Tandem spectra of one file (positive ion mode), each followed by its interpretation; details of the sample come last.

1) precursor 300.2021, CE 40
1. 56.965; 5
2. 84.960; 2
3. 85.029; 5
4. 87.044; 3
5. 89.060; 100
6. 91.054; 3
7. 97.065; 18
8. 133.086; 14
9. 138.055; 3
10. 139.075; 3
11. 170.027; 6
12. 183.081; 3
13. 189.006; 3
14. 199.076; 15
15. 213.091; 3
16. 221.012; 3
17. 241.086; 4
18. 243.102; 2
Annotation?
Likely Hexaethylene glycol, OCCOCCOCCOCCOCCOCCO (C12H26O7, [M+NH4]+). Class: Organooxygen compounds.
Peaks: m/z 85.029 C4H5O2+; m/z 89.060 C4H9O2+; m/z 97.065 C6H9O+; m/z 133.086 C6H13O3+
Possible structures for C12H26O7 [M+NH4]+ (probability): Hexaethylene glycol, OCCOCCOCCOCCOCCOCCO, p=0.85; something else, p=0.15

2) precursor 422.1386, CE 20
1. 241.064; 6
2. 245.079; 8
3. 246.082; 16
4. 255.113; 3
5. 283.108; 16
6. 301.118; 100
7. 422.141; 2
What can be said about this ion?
Ranked ion formulas (unconfirmed): C19H24N3O6S+ (89% of fragment height). Top candidate: [M+H]+ of C19H23N3O6S. Under C19H24N3O6S+: assigned ions: 301.118 C16H17N2O4+, 283.108 C16H15N2O3+.

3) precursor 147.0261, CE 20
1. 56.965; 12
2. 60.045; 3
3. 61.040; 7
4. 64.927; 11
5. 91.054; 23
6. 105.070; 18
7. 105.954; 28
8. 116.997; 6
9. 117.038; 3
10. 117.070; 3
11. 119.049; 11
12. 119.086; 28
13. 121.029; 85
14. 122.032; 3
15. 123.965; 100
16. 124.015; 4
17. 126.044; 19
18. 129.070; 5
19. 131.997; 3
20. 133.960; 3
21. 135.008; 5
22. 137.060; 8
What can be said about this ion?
No annotation.

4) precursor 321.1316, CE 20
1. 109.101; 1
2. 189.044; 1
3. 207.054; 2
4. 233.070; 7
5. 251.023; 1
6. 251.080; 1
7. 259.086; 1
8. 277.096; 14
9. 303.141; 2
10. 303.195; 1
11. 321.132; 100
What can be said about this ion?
Composition C12H26KO7+; not identified further. Another ion of the same compound would help confirm this.

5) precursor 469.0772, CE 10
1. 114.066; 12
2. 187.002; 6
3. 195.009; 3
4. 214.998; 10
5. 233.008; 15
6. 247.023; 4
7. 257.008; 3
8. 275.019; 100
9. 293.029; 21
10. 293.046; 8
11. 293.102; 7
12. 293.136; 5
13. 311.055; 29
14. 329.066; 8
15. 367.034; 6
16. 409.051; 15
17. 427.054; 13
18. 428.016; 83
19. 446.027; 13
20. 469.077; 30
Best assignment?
Ion formula probably C23H17O11+. This scan alone may not settle the call.
Peaks: m/z 247.023 C12H7O6+; m/z 275.019 C13H7O7+; m/z 293.029 C13H9O8+; m/z 293.046 C17H9O5+; m/z 311.055 C17H11O6+; m/z 329.066 C17H13O7+; m/z 469.077 C23H17O11+ precursor

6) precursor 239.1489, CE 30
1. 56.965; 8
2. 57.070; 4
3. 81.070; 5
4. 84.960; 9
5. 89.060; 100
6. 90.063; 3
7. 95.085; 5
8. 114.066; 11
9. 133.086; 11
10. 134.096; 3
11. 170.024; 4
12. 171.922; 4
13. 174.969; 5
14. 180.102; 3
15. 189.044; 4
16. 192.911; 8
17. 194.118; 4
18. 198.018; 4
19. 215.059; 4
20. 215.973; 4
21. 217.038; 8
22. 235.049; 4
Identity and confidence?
Ion formula probably C10H23O6+.
Peaks: m/z 81.070 C6H9+; m/z 89.060 C4H9O2+; m/z 95.085 C7H11+; m/z 133.086 C6H13O3+
Possible structures for C10H22O6 [M+H]+ (probability): pentaethylene glycol, OCCOCCOCCOCCOCCO, p=0.40; something else, p=0.60

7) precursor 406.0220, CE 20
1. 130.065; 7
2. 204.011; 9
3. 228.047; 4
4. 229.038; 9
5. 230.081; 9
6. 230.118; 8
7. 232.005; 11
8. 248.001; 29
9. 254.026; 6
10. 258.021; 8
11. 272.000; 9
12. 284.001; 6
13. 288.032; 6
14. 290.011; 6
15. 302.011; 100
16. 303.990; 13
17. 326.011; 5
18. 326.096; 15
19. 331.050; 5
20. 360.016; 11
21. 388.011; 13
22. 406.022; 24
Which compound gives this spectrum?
Neutral losses: H2O to 388.011, CH2O2 to 360.016. Small ions: 130.065 C9H8N+.

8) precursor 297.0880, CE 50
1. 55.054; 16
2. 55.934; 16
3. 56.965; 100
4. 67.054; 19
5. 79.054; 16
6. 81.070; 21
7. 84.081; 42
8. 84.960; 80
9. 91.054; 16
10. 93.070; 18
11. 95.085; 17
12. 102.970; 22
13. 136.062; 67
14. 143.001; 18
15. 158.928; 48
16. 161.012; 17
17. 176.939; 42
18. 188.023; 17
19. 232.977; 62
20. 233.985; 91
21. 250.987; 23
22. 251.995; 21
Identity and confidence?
Ion C11H18N2NaO4S+, likely [M+Na]+ of C11H18N2O4S; structure open. Class: Carboxylic acids and derivatives. This scan alone may not settle the call.
Peaks: m/z 55.054 C4H7+; m/z 67.054 C5H7+; m/z 79.054 C6H7+; m/z 81.070 C6H9+; m/z 84.081 C5H10N+; m/z 91.054 C7H7+; m/z 93.070 C7H9+; m/z 95.085 C7H11+
Possible structures for C11H18N2O4S [M+Na]+ (probability): CSCCC(NC=O)C(=O)N1CCCC1C(=O)O (in silico), p=0.20; something else, p=0.80

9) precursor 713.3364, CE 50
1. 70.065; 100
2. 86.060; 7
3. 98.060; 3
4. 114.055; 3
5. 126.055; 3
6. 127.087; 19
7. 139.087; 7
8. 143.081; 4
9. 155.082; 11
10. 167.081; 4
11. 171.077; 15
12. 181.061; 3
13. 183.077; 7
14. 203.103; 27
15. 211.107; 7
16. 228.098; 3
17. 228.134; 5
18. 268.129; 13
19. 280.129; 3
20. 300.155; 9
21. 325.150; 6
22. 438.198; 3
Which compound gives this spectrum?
Small ions: 171.077 C7H11N2O3+, 155.082 C7H11N2O2+, 139.087 C7H11N2O+, 127.087 C6H11N2O+, 86.060 C4H8NO+, 70.065 C4H8N+. Ranked ion formulas (unconfirmed): C31H49N6O13+ (97% of fragment height).

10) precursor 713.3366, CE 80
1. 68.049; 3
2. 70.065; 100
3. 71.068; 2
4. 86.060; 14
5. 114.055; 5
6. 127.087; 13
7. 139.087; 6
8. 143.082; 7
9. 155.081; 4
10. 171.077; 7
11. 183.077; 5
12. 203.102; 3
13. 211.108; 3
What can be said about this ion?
Small ions: 171.077 C7H11N2O3+, 143.082 C6H11N2O2+, 139.087 C7H11N2O+, 127.087 C6H11N2O+, 86.060 C4H8NO+, 70.065 C4H8N+.

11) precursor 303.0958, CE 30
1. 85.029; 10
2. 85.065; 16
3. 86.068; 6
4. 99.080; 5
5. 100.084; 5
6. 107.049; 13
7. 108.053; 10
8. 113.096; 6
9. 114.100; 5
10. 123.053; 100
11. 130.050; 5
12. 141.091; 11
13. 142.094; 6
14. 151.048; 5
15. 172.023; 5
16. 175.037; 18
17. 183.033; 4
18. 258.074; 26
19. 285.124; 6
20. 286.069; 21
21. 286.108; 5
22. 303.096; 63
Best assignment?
Ion formula probably C13H16N2NaO5+. Class: Carboxylic acids and derivatives.
Peaks: m/z 85.029 C4H5O2+; m/z 85.065 C5H9O+; m/z 99.080 C6H11O+; m/z 107.049 C7H7O+; m/z 113.096 C7H13O+; m/z 123.053 C4H8N2NaO+; m/z 130.050 C5H8NO3+; m/z 141.091 C8H13O2+; m/z 151.048 C5H8N2NaO2+; m/z 172.023 C4H7NNaO5+; m/z 175.037 C8H8NaO3+; m/z 258.074 C12H13NNaO4+ loss of CH3NO; m/z 286.069 C13H13NNaO5+ loss of NH3; m/z 303.096 C13H16N2NaO5+ precursor

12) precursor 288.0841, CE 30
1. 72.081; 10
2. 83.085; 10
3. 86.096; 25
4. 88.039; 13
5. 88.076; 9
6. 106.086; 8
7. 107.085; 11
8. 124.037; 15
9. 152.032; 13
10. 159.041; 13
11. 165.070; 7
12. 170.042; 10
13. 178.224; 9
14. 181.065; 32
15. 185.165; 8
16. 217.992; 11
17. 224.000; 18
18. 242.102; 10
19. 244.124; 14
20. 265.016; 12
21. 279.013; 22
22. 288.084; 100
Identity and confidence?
Neutral losses: C5H7NO3 to 159.041. Small ions: 107.085 C8H11+, 106.086 C4H12NO2+, 88.076 C4H10NO+, 88.039 C3H6NO2+, 86.096 C5H12N+, 83.085 C6H11+, 72.081 C4H10N+.

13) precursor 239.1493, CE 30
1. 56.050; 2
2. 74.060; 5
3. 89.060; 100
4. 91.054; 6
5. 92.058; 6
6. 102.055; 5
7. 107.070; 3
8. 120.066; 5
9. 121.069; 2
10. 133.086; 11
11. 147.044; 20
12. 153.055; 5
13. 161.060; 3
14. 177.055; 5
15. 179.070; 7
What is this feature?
Tentatively pentaethylene glycol, OCCOCCOCCOCCOCCO (C10H22O6, [M+H]+).
Peaks: m/z 89.060 C4H9O2+; m/z 91.054 C7H7+; m/z 133.086 C6H13O3+
Possible structures for C10H22O6 [M+H]+ (probability): pentaethylene glycol, OCCOCCOCCOCCOCCO, p=0.57; something else, p=0.43

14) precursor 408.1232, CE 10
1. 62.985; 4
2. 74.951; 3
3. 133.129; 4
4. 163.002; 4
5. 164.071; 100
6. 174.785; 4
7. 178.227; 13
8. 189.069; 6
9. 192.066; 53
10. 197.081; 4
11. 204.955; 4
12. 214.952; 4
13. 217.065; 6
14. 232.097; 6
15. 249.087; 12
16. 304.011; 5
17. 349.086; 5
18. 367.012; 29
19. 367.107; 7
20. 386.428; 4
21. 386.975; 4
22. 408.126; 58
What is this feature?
Ranked ion formulas (unconfirmed): C18H22N3O6S+ (59% of fragment height).

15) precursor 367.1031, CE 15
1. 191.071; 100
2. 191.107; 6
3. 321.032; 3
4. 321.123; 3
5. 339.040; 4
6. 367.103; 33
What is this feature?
Ion C17H19O9+, likely [M+H]+ of C17H18O9; structure open. This scan alone may not settle the call.
Peaks: m/z 191.071 C11H11O3+; m/z 191.107 C12H15O2+; m/z 367.103 C17H19O9+ precursor

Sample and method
Source given for the study: Homo sapiens
Project: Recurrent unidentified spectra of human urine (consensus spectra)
